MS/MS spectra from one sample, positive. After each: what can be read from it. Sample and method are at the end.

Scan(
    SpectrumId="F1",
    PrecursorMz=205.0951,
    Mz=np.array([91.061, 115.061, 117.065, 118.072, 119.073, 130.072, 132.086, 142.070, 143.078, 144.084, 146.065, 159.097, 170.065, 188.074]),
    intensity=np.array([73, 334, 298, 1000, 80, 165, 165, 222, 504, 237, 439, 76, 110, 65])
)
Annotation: The ion is C11H13N2O2+. Some main peaks are unassigned, so the spectrum may be mixed. tR 65 s.

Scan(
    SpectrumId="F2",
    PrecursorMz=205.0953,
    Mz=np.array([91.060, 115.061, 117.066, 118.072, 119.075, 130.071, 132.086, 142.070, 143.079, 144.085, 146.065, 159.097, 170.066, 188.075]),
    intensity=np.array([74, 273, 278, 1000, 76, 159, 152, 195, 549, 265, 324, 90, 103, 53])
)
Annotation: The ion is C11H13N2O2+. Some main peaks are unassigned, so the spectrum may be mixed. tR 70 s.

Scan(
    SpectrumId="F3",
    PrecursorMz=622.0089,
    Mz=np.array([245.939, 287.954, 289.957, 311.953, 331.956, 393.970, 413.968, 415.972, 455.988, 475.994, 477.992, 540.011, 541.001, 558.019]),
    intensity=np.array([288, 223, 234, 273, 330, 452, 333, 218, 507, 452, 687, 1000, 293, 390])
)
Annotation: Likely inorganic or metal-containing ion. This scan alone may not settle the call. (p = 0.78). tR 781 s.

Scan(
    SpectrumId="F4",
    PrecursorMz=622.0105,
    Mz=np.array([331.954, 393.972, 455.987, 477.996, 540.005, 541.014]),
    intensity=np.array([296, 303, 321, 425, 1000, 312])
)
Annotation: Likely inorganic or metal-containing ion. This scan alone may not settle the call. (p = 0.78). tR 790 s.

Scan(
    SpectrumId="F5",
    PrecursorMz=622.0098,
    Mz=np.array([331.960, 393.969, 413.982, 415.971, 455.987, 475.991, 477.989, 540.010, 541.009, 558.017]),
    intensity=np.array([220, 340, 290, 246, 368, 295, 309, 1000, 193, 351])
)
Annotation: Likely inorganic or metal-containing ion. This scan alone may not settle the call. (p = 0.76). tR 792 s.

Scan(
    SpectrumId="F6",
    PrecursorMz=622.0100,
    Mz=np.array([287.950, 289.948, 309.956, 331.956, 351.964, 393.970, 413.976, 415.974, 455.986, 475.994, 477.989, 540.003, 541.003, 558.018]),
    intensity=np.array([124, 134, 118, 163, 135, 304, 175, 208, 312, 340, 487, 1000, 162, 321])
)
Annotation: Likely inorganic or metal-containing ion. This scan alone may not settle the call. (p = 0.76). tR 798 s.

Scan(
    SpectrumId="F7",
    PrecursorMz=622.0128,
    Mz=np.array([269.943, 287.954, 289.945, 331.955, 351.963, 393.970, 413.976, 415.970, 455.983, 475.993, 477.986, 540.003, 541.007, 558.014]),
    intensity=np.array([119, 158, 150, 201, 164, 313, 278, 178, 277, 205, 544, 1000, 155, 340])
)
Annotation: Likely inorganic or metal-containing ion. This scan alone may not settle the call. (p = 0.65). tR 804 s.

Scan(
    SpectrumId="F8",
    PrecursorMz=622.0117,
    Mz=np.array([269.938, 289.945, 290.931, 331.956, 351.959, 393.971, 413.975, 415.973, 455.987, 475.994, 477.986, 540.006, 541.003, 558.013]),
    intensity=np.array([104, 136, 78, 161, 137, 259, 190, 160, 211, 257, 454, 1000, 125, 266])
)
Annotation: Likely inorganic or metal-containing ion. This scan alone may not settle the call. (p = 0.75). tR 834 s.

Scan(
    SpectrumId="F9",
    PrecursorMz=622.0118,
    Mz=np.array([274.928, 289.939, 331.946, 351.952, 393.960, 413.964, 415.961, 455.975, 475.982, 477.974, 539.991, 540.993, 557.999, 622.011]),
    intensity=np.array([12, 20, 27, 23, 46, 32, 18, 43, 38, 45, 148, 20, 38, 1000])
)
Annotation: Likely inorganic or metal-containing ion. (p = 0.80). tR 839 s.

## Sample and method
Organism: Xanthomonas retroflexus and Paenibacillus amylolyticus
Mass spectrometer: microTOF LC
Extract: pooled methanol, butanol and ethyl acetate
Treatment: co-culture interaction zone
Time: 24 h
Medium: 50% tryptic soy agar
Project: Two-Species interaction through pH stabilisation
